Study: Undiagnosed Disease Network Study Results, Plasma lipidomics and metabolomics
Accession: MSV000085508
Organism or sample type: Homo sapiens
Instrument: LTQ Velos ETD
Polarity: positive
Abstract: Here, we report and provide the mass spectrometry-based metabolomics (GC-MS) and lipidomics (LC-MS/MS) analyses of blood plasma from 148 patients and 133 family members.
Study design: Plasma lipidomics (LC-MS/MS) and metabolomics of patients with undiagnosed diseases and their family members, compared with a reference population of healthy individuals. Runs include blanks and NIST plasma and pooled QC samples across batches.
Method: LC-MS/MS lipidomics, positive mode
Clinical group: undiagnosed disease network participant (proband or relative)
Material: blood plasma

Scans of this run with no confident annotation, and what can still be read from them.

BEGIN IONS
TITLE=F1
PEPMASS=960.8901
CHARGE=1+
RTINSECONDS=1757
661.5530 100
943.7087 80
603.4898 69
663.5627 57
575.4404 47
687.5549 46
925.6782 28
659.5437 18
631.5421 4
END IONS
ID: Tentative composition C61H118NO6+. Much of the strong signal is not assigned to this ion.

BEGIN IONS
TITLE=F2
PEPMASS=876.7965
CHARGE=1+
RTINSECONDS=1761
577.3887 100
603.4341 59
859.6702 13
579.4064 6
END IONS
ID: Tentative composition C55H106NO6+. Much of the strong signal is not assigned to this ion.

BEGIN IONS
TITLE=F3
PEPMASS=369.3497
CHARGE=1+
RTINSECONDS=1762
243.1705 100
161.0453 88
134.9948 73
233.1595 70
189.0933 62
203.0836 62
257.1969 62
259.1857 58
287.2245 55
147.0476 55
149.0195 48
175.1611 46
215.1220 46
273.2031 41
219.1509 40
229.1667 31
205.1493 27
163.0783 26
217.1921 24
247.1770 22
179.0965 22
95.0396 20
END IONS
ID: Composition C27H45+; not identified further. A better scan would help confirm this. Much of the strong signal is not assigned to this ion.
